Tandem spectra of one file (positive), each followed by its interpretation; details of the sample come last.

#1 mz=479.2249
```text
89.060[0.064] C4H9O2+
95.050[0.046] C6H7O+
107.049[1.000] C7H7O+
108.053[0.087]
109.065[0.048] C7H9O+
121.065[0.067] C8H9O+
131.049[0.083] C9H7O+
133.065[0.212] C9H9O+
137.060[0.139] C8H9O2+
145.065[0.049] C10H9O+
147.080[0.138] C10H11O+
149.060[0.101] C9H9O2+
151.039[0.051] C8H7O3+
157.065[0.070] C11H9O+
161.096[0.067] C11H13O+
173.059[0.081] C11H9O2+
187.112[0.248] C13H15O+
188.115[0.049]
281.154[0.062] C19H21O2+
305.155[0.046]
317.066[0.048]
479.219[0.077]
```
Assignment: Tentatively OCC1OC(OC(CCc2ccc(O)cc2)CC(O)CCc2ccc(O)cc2)C(O)C(O)C1O or a related isomer (C25H34O9, [M+H]+). Retention 2.9 min.
Structure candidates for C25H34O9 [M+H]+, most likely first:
  OCC1OC(OC(CCc2ccc(O)cc2)CC(O)CCc2ccc(O)cc2)C(O)C(O)C1O, p=19%
  something else, p=81%

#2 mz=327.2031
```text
86.097[0.043]
89.060[1.000] C4H9O2+ from *CCOCCO
90.064[0.045]
95.050[0.058] C6H7O+
95.086[0.047] C7H11+
97.040[0.076]
99.044[0.070] C5H7O2+
107.086[0.045] C8H11+
109.065[0.081] C7H9O+
118.087[0.056]
123.081[0.054]
125.096[0.072] C8H13O+
133.086[0.614] C6H13O3+ from *CCOCCOCCO
134.090[0.050]
136.076[0.082]
149.096[0.089] C10H13O+
153.091[0.044] C9H13O2+
169.133[0.301]
177.112[0.140] C8H17O4+ from *CCOCCOCCOCCO
197.129[0.150]
211.078[0.058]
283.175[0.115] C12H27O7+ loss of C2H4O
```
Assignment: Likely heptaethylene glycol, OCCOCCOCCOCCOCCOCCOCCO (C14H30O8, [M+H]+). Retention 2.0 min.
Structure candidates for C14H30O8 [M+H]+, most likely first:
  heptaethylene glycol, OCCOCCOCCOCCOCCOCCOCCO, p=80%
  something else, p=20%

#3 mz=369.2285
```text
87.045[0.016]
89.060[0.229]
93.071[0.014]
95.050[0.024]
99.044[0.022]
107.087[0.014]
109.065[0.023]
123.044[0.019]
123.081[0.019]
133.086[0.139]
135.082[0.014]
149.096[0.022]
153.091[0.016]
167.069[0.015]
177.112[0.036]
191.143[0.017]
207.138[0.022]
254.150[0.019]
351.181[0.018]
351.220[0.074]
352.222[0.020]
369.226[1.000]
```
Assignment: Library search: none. No formula scored well. Low-mass fragments fit 149.096 C10H13O+, 133.086 C6H13O3+, 123.044 C7H7O2+, 109.065 C7H9O+, 99.044 C5H7O2+, 95.050 C6H7O+, 89.060 C4H9O2+, 87.045 C4H7O2+. Possible markers: 133.086 (polyethylene glycol unit), 89.060 (polyethylene glycol unit). Retention 2.2 min.

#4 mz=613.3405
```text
85.029[0.022] C4H5O2+
86.097[0.022]
102.092[0.031]
123.045[0.012] C7H7O2+
137.060[0.027] C8H9O2+
151.039[0.044] C8H7O3+
163.041[0.012]
167.070[0.084] C9H11O3+
181.049[0.233] C9H9O4+
184.073[0.021]
213.094[0.018]
233.080[0.034] C13H13O4+
235.099[0.012]
255.101[0.050] C16H15O3+
263.096[0.018]
267.157[0.026]
369.230[0.016]
399.149[0.011] C13H28NaO12+
417.153[0.051]
418.167[0.012]
613.340[1.000] C26H54NaO14+ (precursor)
```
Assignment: [M+Na]+ of C26H54O14; best candidate, uncertain: HO-PEG13-OH, OCCOCCOCCOCCOCCOCCOCCOCCOCCOCCOCCOCCOCCO. Another ion of the same compound would help confirm this. Retention 2.6 min.

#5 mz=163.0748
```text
79.055[0.144] C6H7+ loss of C4H4O2
91.056[0.162]
93.070[0.202] C7H9+ loss of C3H2O2
103.055[0.368] C8H7+ loss of C2H4O2
105.034[0.302] C7H5O+ loss of C3H6O
105.070[0.312] C8H9+ loss of C2H2O2
107.049[0.226] C7H7O+ loss of C3H4O
107.086[0.350] C8H11+ loss of C2O2
116.966[0.385]
119.086[0.293] C9H11+ loss of CO2
123.081[0.230]
131.049[1.000] C9H7O+ loss of CH4O
133.065[0.241] C9H9O+ loss of CH2O
135.044[0.388] C8H7O2+ loss of C2H4
135.080[0.224]
135.117[0.269]
137.060[0.162] C8H9O2+ loss of C2H2
137.096[0.156]
139.982[0.958]
145.028[0.241]
147.080[0.185]
163.075[0.918] C10H11O2+ (precursor)
```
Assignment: Ion formula probably C10H11O2+. Retention 2.1 min.

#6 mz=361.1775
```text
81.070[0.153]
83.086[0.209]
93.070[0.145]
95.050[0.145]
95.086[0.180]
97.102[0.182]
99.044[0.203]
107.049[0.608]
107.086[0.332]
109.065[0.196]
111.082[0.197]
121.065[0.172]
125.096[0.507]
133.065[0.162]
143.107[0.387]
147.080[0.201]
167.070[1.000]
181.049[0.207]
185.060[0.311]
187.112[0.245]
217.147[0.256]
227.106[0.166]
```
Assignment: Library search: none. Tentative formulas, best first: C17H30O6P+ (91% of fragment height); C22H26NaO3+ (87% of fragment height). Top candidate: [M+H]+ of C17H29O6P. Under C17H30O6P+: main product ions: 227.106 C15H15O2+, 187.112 C13H15O+, 185.060 C12H9O2+, 167.070 C9H11O3+, 147.080 C10H11O+, 143.107 C8H15O2+, 133.065 C9H9O+, 125.096 C8H13O+, 121.065 C8H9O+, 109.065 C7H9O+, 107.086 C8H11+, 107.049 C7H7O+, 99.044 C5H7O2+, 97.102 C7H13+, 95.086 C7H11+, 95.050 C6H7O+, 93.070 C7H9+, 83.086 C6H11+, 81.070 C6H9+. Retention 3.3 min.

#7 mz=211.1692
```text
81.070[0.153] C6H9+
83.050[0.110] C5H7O+
93.070[0.091] C7H9+
95.086[0.313] C7H11+
105.034[0.192]
107.086[0.250] C8H11+
109.065[0.136] C7H9O+
109.101[1.000] C8H13+
110.105[0.105]
119.086[0.275]
121.101[0.136] C9H13+ loss of C4H10O2
123.080[0.157]
123.117[0.108] C9H15+ loss of C4H8O2
133.101[0.237] C10H13+ loss of C3H10O2
135.117[0.936] C10H15+ loss of C3H8O2
136.120[0.122]
137.096[0.199] C9H13O+ loss of C4H10O
149.060[0.341]
151.112[0.127] C10H15O+ loss of C3H8O
151.148[0.164] C11H19+ loss of C2H4O2
175.148[0.328] C13H19+ loss of 2 H2O
193.159[0.263] C13H21O+ loss of H2O
```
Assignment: Likely formula C13H22O2 ([M+H]+, ion C13H23O2+). Retention 3.2 min.

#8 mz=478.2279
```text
85.029[0.340] C4H5O2+
87.045[0.431] C4H7O2+
89.060[0.520] C4H9O2+
90.063[0.114]
97.029[0.561] C5H5O2+
107.049[0.752] C7H7O+
115.039[1.000] C5H7O3+
127.039[0.097] C6H7O3+
133.049[0.789] C5H9O4+
133.086[0.318] C6H13O3+
134.089[0.141]
145.049[0.137] C6H9O4+
149.060[0.361] C9H9O2+
149.096[0.384] C10H13O+
150.076[0.159] C5H12NO4+
173.059[0.105] C11H9O2+
173.096[0.161] C12H13O+
177.112[0.075] C8H17O4+
191.106[0.136] C12H15O2+
203.070[0.129] C12H11O3+
215.106[0.100] C14H15O2+
245.117[0.129] C15H17O3+
```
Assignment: Tentatively CC(CCc1ccc(O)cc1)OC1OC(COC2OCC(O)(CO)C2O)C(O)C(O)C1O or a related isomer (C21H32O11, [M+NH4]+). Retention 2.2 min.
Structure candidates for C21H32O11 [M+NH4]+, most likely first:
  CC(CCc1ccc(O)cc1)OC1OC(COC2OCC(O)(CO)C2O)C(O)C(O)C1O, p=63%
  CC(CCc1ccc(O)cc1)OC1OC(COC2OC(CO)C(O)C2O)C(O)C(O)C1O, p=6%
  CC(CCc1ccc(O)cc1)OC1OC(COC2OCC(O)C(O)C2O)C(O)C(O)C1O, p=3%
  something else, p=28%

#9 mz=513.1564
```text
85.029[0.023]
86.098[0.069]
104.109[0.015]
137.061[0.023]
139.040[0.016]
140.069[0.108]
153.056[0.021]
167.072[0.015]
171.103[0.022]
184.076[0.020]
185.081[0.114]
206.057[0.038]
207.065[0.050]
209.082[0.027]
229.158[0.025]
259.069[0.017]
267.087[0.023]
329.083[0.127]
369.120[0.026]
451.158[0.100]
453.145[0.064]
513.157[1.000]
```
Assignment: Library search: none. No formula scored well. Retention 1.8 min.

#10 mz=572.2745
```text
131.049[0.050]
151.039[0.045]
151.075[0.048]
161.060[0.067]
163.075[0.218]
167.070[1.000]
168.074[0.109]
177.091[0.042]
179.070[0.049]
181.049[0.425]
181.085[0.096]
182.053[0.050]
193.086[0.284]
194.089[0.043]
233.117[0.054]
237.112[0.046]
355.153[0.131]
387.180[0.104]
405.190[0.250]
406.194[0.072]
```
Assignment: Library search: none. Tentative formulas, best first: C33H38N3O6+ (100% of fragment height). Retention 2.7 min.

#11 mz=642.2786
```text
151.039[0.048] C8H7O3+
181.049[1.000] C9H9O4+
182.053[0.110]
184.073[0.062]
199.060[0.075] C9H11O5+
265.143[0.194] C15H21O4+
325.091[0.046] C15H17O8+
343.102[0.090] C15H19O9+
```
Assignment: Tentatively COc1cc(C(=O)OCC2OC(OC3CC4(C)COC(C)(C3)C4(O)C=CC(C)=CC(=O)O)C(O)C(O)C2O)cc(OC)c1O or a related isomer (C30H40O14, [M+NH4]+). Retention 3.0 min.
Structure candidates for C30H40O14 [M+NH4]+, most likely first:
  COc1cc(C(=O)OCC2OC(OC3CC4(C)COC(C)(C3)C4(O)C=CC(C)=CC(=O)O)C(O)C(O)C2O)cc(OC)c1O, p=57%
  something else, p=43%

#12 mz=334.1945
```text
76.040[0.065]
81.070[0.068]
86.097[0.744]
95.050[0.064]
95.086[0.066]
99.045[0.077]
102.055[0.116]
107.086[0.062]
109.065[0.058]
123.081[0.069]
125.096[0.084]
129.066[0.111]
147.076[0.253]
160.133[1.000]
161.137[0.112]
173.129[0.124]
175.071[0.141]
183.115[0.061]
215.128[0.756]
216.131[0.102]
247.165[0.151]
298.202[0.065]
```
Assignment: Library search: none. No formula scored well. Low-mass fragments fit 160.133 C8H18NO2+, 129.066 C5H9N2O2+, 125.096 C8H13O+, 109.065 C7H9O+, 107.086 C8H11+, 102.055 C4H8NO2+, 99.045 C5H7O2+, 95.086 C7H11+, 95.050 C6H7O+, 86.097 C5H12N+, 81.070 C6H9+, 76.040 C2H6NO2+. Possible markers: 86.097 (leucine or isoleucine immonium). Retention 2.3 min.

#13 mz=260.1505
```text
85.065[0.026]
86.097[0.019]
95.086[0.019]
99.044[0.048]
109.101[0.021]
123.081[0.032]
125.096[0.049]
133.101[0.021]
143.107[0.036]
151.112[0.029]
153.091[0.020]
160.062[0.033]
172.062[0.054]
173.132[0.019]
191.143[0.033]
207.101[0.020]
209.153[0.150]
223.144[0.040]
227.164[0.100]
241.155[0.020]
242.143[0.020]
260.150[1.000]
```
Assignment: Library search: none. No formula scored well. Low-mass fragments fit 172.062 C8H6N5+, 151.112 C10H15O+, 143.107 C8H15O2+, 125.096 C8H13O+, 109.101 C8H13+, 99.044 C5H7O2+, 95.086 C7H11+, 86.097 C5H12N+, 85.065 C5H9O+. Retention 2.6 min.

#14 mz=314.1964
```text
95.050[0.238] C6H7O+
95.086[0.336] C7H11+
99.044[1.000] C5H7O2+
107.049[0.223] C7H7O+
107.086[0.231] C8H11+
109.065[0.346] C7H9O+
111.081[0.225] C7H11O+
123.081[0.237]
125.060[0.340] C7H9O2+
125.098[0.198]
127.075[0.211] C7H11O2+
133.065[0.373] C9H9O+
138.091[0.275] C8H12NO+
149.060[0.712] C9H9O2+
151.039[0.257] C8H7O3+
151.075[0.212] C9H11O2+
152.042[0.236]
165.093[0.205]
183.101[0.568] C10H15O3+
191.107[0.191]
269.138[0.198] C14H21O5+ loss of C2H7N
314.197[0.466] C16H28NO5+ (precursor)
```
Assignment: Ion formula probably C16H28NO5+. Retention 2.8 min.

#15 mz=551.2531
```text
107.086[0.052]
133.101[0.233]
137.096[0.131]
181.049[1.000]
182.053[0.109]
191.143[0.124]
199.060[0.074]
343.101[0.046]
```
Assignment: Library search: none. No formula scored well. Low-mass fragments fit 137.096 C9H13O+, 133.101 C10H13+, 107.086 C8H11+. Retention 3.3 min.

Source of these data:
Sample origin: Homo sapiens
Acquired on: Q Exactive
Material: skin swab
Project: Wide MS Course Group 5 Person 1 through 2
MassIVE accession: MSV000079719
